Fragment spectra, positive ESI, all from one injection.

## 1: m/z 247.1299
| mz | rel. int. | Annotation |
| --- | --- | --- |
| 55.055 | 53 | C4H7+ |
| 56.050 | 31 |  |
| 69.071 | 23 |  |
| 70.066 | 199 | C4H8N+ |
| 72.082 | 1000 | C4H10N+ |
| 84.045 | 208 | C4H6NO+ |
| 84.082 | 144 | C5H10N+ |
| 85.085 | 42 |  |
| 86.097 | 494 | C5H12N+ |
| 87.100 | 24 |  |
| 90.977 | 96 |  |
| 101.004 | 23 |  |
| 102.056 | 65 | C4H8NO2+ |
| 104.053 | 47 |  |
| 110.072 | 46 |  |
| 112.087 | 26 |  |
| 116.071 | 88 | C5H10NO2+ |
| 118.087 | 460 | C5H12NO2+ |
| 129.103 | 27 |  |
| 130.050 | 56 | C5H8NO3+ |
| 130.098 | 111 |  |
| 130.106 | 20 |  |
| 138.092 | 21 |  |
| 148.061 | 286 | C5H10NO4+ (C5H9NO lost) |
| 155.118 | 23 |  |
| 183.113 | 398 | C9H15N2O2+ (CH2O2 + H2O lost) |
| 201.124 | 21 |  |
| 211.108 | 23 |  |
| 229.119 | 208 | C10H17N2O4+ (H2O lost) |
| 247.130 | 81 | C10H19N2O5+ (precursor) |
Result: [M+H]+ of C10H18N2O5; a weak lead is H-glu-val-oh, CC(C)C(NC(=O)C(N)CCC(=O)O)C(=O)O or something close to it. Likely class: Carboxylic acids and derivatives. Confidence 0.52. RT 0.7 min.
Chance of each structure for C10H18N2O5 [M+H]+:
0.42 H-glu-val-oh, CC(C)C(NC(=O)C(N)CCC(=O)O)C(=O)O
0.11 gamma-glutamylvaline, CC(C)C(NC(=O)CCC(N)C(=O)O)C(=O)O
0.47 other

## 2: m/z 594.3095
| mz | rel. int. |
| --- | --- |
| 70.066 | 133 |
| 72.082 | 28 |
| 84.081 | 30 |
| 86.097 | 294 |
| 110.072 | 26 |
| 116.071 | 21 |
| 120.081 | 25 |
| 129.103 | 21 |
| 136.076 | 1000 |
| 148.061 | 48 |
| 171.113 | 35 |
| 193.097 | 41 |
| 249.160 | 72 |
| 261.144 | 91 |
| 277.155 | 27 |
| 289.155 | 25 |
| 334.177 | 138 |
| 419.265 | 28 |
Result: Small ions: 136.076 C8H10NO+, 86.097 C5H12N+, 70.066 C4H8N+. Often a marker: 136.076 (tyrosine immonium), 86.097 (leucine or isoleucine immonium); isomers are possible. No formula scored well. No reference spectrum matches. RT 4.5 min.

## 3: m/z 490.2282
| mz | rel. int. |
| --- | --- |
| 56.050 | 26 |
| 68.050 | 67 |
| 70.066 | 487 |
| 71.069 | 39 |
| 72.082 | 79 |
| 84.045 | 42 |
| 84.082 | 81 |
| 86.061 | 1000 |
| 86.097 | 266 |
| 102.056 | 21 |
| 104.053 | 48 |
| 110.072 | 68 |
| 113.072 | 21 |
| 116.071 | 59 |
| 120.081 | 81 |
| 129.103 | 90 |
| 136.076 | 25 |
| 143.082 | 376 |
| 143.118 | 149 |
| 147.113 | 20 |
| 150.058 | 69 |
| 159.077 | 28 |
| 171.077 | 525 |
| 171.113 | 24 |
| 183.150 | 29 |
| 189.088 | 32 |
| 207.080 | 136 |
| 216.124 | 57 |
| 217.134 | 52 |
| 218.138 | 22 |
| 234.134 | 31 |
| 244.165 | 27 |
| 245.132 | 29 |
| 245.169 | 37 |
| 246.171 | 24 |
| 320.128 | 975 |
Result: Best ion formula, uncertain: C22H36NO11+. The call may need more than this one scan. RT 3.8 min.

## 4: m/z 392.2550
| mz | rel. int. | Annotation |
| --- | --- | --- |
| 70.066 | 72 | C4H8N+ |
| 86.097 | 644 | C5H12N+ |
| 120.081 | 1000 | C8H10N+ |
| 129.103 | 32 |  |
| 233.165 | 642 | C14H21N2O+ |
| 261.160 | 163 | C15H21N2O2+ |
| 279.171 | 90 | C15H23N2O3+ |
Result: [M+H]+ of C21H33N3O4; a weak lead is Leu-Phe-Ile, CCC(C)C(NC(=O)C(Cc1ccccc1)NC(=O)C(N)CC(C)C)C(=O)O or something close to it. Confidence 0.53. RT 5.4 min.
Chance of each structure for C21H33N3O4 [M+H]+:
0.09 Ile-Phe-Ile, CCC(C)C(N)C(=O)NC(Cc1ccccc1)C(=O)NC(C(=O)O)C(C)CC
0.07 Leu-Phe-Ile, CCC(C)C(NC(=O)C(Cc1ccccc1)NC(=O)C(N)CC(C)C)C(=O)O
0.05 Leu-Phe-Leu, CC(C)CC(N)C(=O)NC(Cc1ccccc1)C(=O)NC(CC(C)C)C(=O)O
0.03 Ile-Phe-Leu, CCC(C)C(N)C(=O)NC(Cc1ccccc1)C(=O)NC(CC(C)C)C(=O)O
0.76 other

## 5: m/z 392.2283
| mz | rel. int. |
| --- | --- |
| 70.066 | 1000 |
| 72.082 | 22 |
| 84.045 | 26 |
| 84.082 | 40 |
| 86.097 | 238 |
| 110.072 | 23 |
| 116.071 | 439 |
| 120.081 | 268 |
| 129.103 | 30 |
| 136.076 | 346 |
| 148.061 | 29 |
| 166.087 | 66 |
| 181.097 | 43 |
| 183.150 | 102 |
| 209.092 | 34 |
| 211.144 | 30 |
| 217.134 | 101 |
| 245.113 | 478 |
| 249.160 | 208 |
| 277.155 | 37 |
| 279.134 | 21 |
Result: Small ions: 136.076 C8H10NO+, 120.081 C8H10N+, 116.071 C5H10NO2+, 86.097 C5H12N+, 70.066 C4H8N+. Often a marker: 136.076 (tyrosine immonium), 120.081 (phenylalanine immonium), 86.097 (leucine or isoleucine immonium); isomers are possible. No formula scored well. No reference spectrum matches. RT 3.0 min.

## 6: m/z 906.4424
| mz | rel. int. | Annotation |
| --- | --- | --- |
| 56.050 | 101 | C3H6N+ |
| 70.066 | 1000 | C4H8N+ |
| 72.082 | 116 | C4H10N+ |
| 74.061 | 54 | C3H8NO+ |
| 84.045 | 92 | C4H6NO+ |
| 86.097 | 55 | C5H12N+ |
| 98.061 | 121 | C5H8NO+ |
| 101.072 | 109 | C4H9N2O+ |
| 104.054 | 207 | C4H10NS+ |
| 106.051 | 49 | C3H8NO3+ |
| 115.087 | 73 | C5H11N2O+ |
| 120.081 | 197 | C8H10N+ |
| 126.055 | 153 | C6H8NO2+ |
| 136.076 | 41 | C8H10NO+ |
| 155.119 | 36 |  |
| 173.129 | 506 | C8H17N2O2+ |
| 181.098 | 83 |  |
| 195.113 | 110 | C10H15N2O2+ |
| 198.124 | 52 | C9H16N3O2+ |
| 201.124 | 433 | C9H17N2O3+ |
| 203.103 | 83 | C8H15N2O4+ |
| 216.099 | 185 |  |
| 217.083 | 117 |  |
| 217.134 | 68 | C13H17N2O+ |
| 226.119 | 292 | C10H16N3O3+ |
| 230.114 | 41 | C9H16N3O4+ |
| 234.109 | 58 | C8H16N3O5+ |
| 245.129 | 50 |  |
| 251.122 | 98 |  |
| 280.165 | 46 | C10H18N9O+ |
| 287.144 | 57 |  |
| 314.137 | 51 |  |
| 323.172 | 64 |  |
| 331.162 | 280 |  |
| 332.165 | 94 |  |
| 428.215 | 773 |  |
Result: Best ion formula, uncertain: C41H64N9O12S+. Confidence 0.76. RT 5.3 min.

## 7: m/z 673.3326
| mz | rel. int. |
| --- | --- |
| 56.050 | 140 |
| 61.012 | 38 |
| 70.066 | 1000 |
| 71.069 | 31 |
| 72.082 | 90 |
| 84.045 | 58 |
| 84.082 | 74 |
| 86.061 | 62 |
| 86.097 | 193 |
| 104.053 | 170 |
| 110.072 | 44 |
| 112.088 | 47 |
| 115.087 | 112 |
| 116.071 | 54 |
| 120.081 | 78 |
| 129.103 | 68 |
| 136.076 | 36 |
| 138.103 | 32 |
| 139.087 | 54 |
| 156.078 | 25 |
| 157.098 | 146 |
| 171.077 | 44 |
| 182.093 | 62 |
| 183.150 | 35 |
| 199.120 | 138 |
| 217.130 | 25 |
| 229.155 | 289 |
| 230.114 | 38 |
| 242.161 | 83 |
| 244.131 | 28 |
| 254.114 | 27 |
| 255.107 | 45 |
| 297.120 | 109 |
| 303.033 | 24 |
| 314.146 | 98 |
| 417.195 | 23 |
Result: Small ions: 157.098 C7H13N2O2+, 129.103 C6H13N2O+, 120.081 C8H10N+, 116.071 C5H10NO2+, 115.087 C5H11N2O+, 86.097 C5H12N+, 86.061 C4H8NO+, 84.082 C5H10N+, 84.045 C4H6NO+, 72.082 C4H10N+, 70.066 C4H8N+. Often a marker: 86.097 (leucine or isoleucine immonium), 70.066 (proline immonium); isomers are possible. No formula scored well. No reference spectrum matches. RT 4.5 min.

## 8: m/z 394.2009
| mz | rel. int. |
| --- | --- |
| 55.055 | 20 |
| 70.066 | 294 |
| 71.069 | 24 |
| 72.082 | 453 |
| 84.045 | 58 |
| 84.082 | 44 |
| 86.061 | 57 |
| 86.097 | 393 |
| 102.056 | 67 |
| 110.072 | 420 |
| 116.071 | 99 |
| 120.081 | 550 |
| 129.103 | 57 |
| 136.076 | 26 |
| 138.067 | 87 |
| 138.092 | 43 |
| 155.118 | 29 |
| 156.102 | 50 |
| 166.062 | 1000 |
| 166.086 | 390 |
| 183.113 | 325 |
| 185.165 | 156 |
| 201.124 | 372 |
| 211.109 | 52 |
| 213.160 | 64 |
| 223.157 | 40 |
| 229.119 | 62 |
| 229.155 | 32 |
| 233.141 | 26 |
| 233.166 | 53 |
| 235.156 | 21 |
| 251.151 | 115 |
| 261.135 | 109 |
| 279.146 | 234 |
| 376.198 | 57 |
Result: Small ions: 138.067 C6H8N3O+, 129.103 C6H13N2O+, 120.081 C8H10N+, 116.071 C5H10NO2+, 110.072 C5H8N3+, 102.056 C4H8NO2+, 86.097 C5H12N+, 86.061 C4H8NO+, 84.045 C4H6NO+, 72.082 C4H10N+, 70.066 C4H8N+. Often a marker: 120.081 (phenylalanine immonium), 110.072 (histidine immonium), 86.097 (leucine or isoleucine immonium); isomers are possible. No formula scored well. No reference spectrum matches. RT 3.3 min.

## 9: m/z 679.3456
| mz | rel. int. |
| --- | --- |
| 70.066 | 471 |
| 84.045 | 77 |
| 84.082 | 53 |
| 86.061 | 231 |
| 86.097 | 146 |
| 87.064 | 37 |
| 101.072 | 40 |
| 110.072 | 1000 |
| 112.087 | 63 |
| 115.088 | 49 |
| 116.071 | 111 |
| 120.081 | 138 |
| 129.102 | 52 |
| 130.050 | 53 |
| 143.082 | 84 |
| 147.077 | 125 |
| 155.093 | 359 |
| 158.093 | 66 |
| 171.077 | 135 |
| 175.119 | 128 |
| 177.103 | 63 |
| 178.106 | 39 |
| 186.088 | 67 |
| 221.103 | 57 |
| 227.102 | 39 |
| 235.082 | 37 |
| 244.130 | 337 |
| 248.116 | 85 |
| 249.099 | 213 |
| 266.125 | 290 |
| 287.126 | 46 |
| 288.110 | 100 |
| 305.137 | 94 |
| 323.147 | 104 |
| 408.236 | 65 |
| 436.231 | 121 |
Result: Small ions: 171.077 C7H11N2O3+, 158.093 C6H12N3O2+, 155.093 C6H11N4O+, 147.077 C5H11N2O3+, 143.082 C6H11N2O2+, 130.050 C5H8NO3+, 129.102 C6H13N2O+, 120.081 C8H10N+, 116.071 C5H10NO2+, 112.087 C5H10N3+, 110.072 C5H8N3+, 86.097 C5H12N+, 86.061 C4H8NO+, 84.082 C5H10N+, 84.045 C4H6NO+, 70.066 C4H8N+. Often a marker: 110.072 (histidine immonium), 70.066 (proline immonium); isomers are possible. No formula scored well. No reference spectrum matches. RT 1.1 min.

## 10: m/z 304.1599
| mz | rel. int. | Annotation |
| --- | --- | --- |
| 60.057 | 165 |  |
| 62.983 | 71 |  |
| 70.066 | 713 | C4H8N+ |
| 72.082 | 579 | C4H10N+ |
| 84.045 | 85 | C4H6NO+ |
| 84.081 | 64 | C5H10N+ |
| 86.097 | 441 | C5H12N+ |
| 102.056 | 73 | C4H8NO2+ |
| 112.087 | 107 | C5H10N3+ |
| 115.087 | 69 | C5H11N2O+ |
| 116.071 | 260 | C5H10NO2+ |
| 127.087 | 197 | C6H11N2O+ |
| 129.103 | 284 | C6H13N2O+ |
| 130.051 | 64 | C5H8NO3+ |
| 130.106 | 56 |  |
| 143.118 | 360 | C7H15N2O+ |
| 148.061 | 148 | C5H10NO4+ |
| 155.082 | 90 | C7H11N2O2+ |
| 157.097 | 57 | C7H13N2O2+ |
| 157.134 | 114 | C8H17N2O+ |
| 158.093 | 101 | C6H12N3O2+ |
| 164.030 | 76 | C3H6N3O5+ |
| 164.931 | 126 |  |
| 171.113 | 87 | C8H15N2O2+ |
| 171.150 | 117 | C9H19N2O+ |
| 175.119 | 441 | C6H15N4O2+ |
| 176.067 | 109 | C5H10N3O4+ |
| 183.113 | 88 | C9H15N2O2+ |
| 184.980 | 138 |  |
| 187.072 | 62 | C7H11N2O4+ |
| 187.144 | 61 | C9H19N2O2+ |
| 201.124 | 89 | C9H17N2O3+ |
| 226.046 | 168 |  |
| 240.148 | 57 |  |
| 287.135 | 134 |  |
| 304.162 | 1000 | C11H22N5O5+ (precursor) |
Result: Best ion formula, uncertain: C11H22N5O5+. Confidence 0.73. RT 0.7 min.

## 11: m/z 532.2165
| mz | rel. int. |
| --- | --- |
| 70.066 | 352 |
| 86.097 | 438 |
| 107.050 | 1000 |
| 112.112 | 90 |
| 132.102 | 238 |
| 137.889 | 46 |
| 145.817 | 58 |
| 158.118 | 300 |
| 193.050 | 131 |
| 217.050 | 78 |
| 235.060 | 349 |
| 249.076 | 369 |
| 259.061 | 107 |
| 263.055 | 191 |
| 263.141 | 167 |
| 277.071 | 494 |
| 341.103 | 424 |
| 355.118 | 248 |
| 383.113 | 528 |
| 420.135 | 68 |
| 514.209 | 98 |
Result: Small ions: 158.118 C8H16NO2+, 132.102 C6H14NO2+, 112.112 C7H14N+, 107.050 C7H7O+, 86.097 C5H12N+, 70.066 C4H8N+. Often a marker: 86.097 (leucine or isoleucine immonium), 70.066 (proline immonium); isomers are possible. Formula candidates: C22H34N3O12+ 0.14. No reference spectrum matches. RT 6.9 min.

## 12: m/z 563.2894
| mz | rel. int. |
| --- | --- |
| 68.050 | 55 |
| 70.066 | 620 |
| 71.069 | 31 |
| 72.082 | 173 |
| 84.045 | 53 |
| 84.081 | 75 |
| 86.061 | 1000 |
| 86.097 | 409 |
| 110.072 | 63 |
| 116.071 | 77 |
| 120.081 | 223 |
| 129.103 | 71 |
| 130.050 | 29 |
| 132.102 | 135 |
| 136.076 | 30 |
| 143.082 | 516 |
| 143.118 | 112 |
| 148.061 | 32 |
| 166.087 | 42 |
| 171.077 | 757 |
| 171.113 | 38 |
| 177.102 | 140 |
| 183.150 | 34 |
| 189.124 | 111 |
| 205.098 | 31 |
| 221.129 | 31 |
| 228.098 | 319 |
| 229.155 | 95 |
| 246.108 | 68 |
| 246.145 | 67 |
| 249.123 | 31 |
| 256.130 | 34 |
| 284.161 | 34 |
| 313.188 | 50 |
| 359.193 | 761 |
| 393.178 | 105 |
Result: Small ions: 171.077 C7H11N2O3+, 143.118 C7H15N2O+, 143.082 C6H11N2O2+, 132.102 C6H14NO2+, 129.103 C6H13N2O+, 120.081 C8H10N+, 116.071 C5H10NO2+, 110.072 C5H8N3+, 86.097 C5H12N+, 86.061 C4H8NO+, 84.081 C5H10N+, 84.045 C4H6NO+, 72.082 C4H10N+, 70.066 C4H8N+, 68.050 C4H6N+. Often a marker: 120.081 (phenylalanine immonium), 86.097 (leucine or isoleucine immonium), 70.066 (proline immonium); isomers are possible. No formula scored well. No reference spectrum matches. RT 4.6 min.

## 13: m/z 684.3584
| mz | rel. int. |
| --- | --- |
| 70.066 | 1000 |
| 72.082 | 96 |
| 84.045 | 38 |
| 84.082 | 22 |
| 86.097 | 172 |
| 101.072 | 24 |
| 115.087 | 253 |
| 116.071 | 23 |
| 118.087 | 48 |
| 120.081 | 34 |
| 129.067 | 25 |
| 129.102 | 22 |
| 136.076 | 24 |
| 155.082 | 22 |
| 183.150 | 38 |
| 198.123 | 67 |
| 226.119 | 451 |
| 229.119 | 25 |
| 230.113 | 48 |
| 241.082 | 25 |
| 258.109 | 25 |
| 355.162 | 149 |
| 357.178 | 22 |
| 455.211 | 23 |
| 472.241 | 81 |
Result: Small ions: 115.087 C5H11N2O+, 86.097 C5H12N+, 70.066 C4H8N+. Often a marker: 86.097 (leucine or isoleucine immonium), 70.066 (proline immonium); isomers are possible. No formula scored well. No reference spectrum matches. RT 5.4 min.

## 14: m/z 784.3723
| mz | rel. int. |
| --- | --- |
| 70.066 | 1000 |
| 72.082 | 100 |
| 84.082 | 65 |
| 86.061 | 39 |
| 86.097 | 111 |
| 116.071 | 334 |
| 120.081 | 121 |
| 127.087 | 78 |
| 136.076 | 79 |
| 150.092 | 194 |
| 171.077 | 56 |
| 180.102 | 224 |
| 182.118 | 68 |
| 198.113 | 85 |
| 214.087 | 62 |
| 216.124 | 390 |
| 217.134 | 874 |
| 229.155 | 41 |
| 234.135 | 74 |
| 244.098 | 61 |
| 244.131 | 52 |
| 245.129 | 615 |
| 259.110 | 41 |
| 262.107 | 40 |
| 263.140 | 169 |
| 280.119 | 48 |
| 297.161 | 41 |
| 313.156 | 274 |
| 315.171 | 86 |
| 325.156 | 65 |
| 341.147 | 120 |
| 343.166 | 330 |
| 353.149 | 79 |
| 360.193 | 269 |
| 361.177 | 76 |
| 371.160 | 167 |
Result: Small ions: 171.077 C7H11N2O3+, 150.092 C9H12NO+, 136.076 C8H10NO+, 127.087 C6H11N2O+, 120.081 C8H10N+, 116.071 C5H10NO2+, 86.097 C5H12N+, 84.082 C5H10N+, 72.082 C4H10N+, 70.066 C4H8N+. Often a marker: 70.066 (proline immonium); isomers are possible. No formula scored well. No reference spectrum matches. RT 5.4 min.

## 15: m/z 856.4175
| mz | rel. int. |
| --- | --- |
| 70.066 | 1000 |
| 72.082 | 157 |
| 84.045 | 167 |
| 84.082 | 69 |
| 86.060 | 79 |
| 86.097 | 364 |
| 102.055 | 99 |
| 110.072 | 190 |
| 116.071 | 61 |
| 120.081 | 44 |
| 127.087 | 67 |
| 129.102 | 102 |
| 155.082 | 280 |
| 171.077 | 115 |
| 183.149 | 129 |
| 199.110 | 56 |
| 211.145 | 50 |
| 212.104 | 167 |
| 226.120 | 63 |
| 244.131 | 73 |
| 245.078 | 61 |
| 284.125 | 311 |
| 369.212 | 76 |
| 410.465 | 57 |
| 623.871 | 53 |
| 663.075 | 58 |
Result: Small ions: 171.077 C7H11N2O3+, 155.082 C7H11N2O2+, 129.102 C6H13N2O+, 127.087 C6H11N2O+, 116.071 C5H10NO2+, 110.072 C5H8N3+, 102.055 C4H8NO2+, 86.097 C5H12N+, 86.060 C4H8NO+, 84.082 C5H10N+, 84.045 C4H6NO+, 72.082 C4H10N+, 70.066 C4H8N+. Often a marker: 110.072 (histidine immonium), 86.097 (leucine or isoleucine immonium), 84.045 (glutamate or glutamine fragment); isomers are possible. No formula scored well. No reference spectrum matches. RT 4.6 min.

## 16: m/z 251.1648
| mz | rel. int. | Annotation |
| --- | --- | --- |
| 57.071 | 436 | C4H9+ |
| 79.022 | 28 |  |
| 139.039 | 185 | C7H7O3+ |
| 141.839 | 20 |  |
| 143.980 | 22 |  |
| 191.074 | 20 |  |
| 195.102 | 894 | C11H15O3+ (C4H8 lost) |
| 251.165 | 1000 | C15H23O3+ (precursor) |
Result: Likely 3,5-Di-Tert-Butyl-4-Hydroxybenzoic Acid, CC(C)(C)c1cc(C(=O)O)cc(C(C)(C)C)c1O (C15H22O3, [M+H]+). Confidence 0.71. RT 10.5 min.
Chance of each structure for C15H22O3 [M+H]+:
0.71 3,5-Di-Tert-Butyl-4-Hydroxybenzoic Acid, CC(C)(C)c1cc(C(=O)O)cc(C(C)(C)C)c1O
0.29 other

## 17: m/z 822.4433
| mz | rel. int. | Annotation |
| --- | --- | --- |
| 70.066 | 1000 | C4H8N+ |
| 71.069 | 59 |  |
| 72.082 | 246 | C4H10N+ |
| 73.981 | 24 |  |
| 81.885 | 24 |  |
| 86.097 | 175 | C5H12N+ |
| 91.886 | 37 |  |
| 116.071 | 168 | C5H10NO2+ |
| 120.081 | 169 | C8H10N+ |
| 127.087 | 79 | C6H11N2O+ |
| 136.076 | 111 | C8H10NO+ |
| 155.082 | 51 | C7H11N2O2+ |
| 159.843 | 27 |  |
| 169.134 | 356 | C9H17N2O+ |
| 170.138 | 76 |  |
| 173.129 | 312 | C8H17N2O2+ |
| 197.128 | 50 |  |
| 201.124 | 359 | C9H17N2O3+ |
| 215.140 | 264 | C10H19N2O3+ |
| 216.143 | 78 |  |
| 217.134 | 437 | C13H17N2O+ |
| 229.156 | 39 |  |
| 233.128 | 38 |  |
| 245.129 | 381 | C14H17N2O2+ |
| 255.171 | 36 |  |
| 261.124 | 32 |  |
| 263.139 | 99 | C14H19N2O3+ |
| 272.162 | 56 |  |
| 273.165 | 27 |  |
| 300.194 | 171 |  |
| 339.137 | 30 |  |
| 360.193 | 151 |  |
| 438.210 | 44 |  |
| 609.795 | 27 |  |
| 641.438 | 28 |  |
Result: Ion C42H60N7O10+, likely [M+H]+ of C42H59N7O10; structure open. This scan alone may not settle the call. Confidence 0.73. RT 6.2 min.

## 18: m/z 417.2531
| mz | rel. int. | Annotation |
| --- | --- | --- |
| 69.071 | 26 |  |
| 70.066 | 73 | C4H8N+ |
| 72.082 | 389 | C4H10N+ |
| 86.097 | 1000 | C5H12N+ |
| 116.071 | 21 |  |
| 146.060 | 68 | C9H8NO+ |
| 159.092 | 78 | C10H11N2+ |
| 185.165 | 792 | C10H21N2O+ |
| 188.071 | 607 | C11H10NO2+ |
| 205.098 | 322 | C11H13N2O2+ |
| 213.160 | 224 | C11H21N2O2+ |
| 255.066 | 314 |  |
| 257.140 | 62 | C14H17N4O+ |
| 274.167 | 83 |  |
| 304.166 | 23 |  |
Result: [M+H]+ of C22H32N4O4; a weak lead is CCC(C)C(N)C(=O)NC(C(=O)NC(Cc1c[nH]c2ccccc12)C(=O)O)C(C)C or something close to it. Likely class: Polypeptides. Confidence 0.52. RT 5.0 min.
Chance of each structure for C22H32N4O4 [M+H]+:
0.15 CCC(C)C(N)C(=O)NC(C(=O)NC(Cc1c[nH]c2ccccc12)C(=O)O)C(C)C
0.08 CCC(C)C(NC(=O)C(N)C(C)C)C(=O)NC(Cc1c[nH]c2ccccc12)C(=O)O
0.08 CC(C)CC(N)C(=O)NC(C(=O)NC(Cc1c[nH]c2ccccc12)C(=O)O)C(C)C
0.69 other

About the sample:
Organism or sample type: Bacteroides thetaiotaomicron
Mass spectrometer: Q Exactive
Preparation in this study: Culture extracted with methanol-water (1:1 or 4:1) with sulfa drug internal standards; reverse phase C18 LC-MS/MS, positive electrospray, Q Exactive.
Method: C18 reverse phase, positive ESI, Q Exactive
Treatment: chemical mixture added
Extract: methanol-water 1:1
Strain: VPI-5482
Time: 24 h
Data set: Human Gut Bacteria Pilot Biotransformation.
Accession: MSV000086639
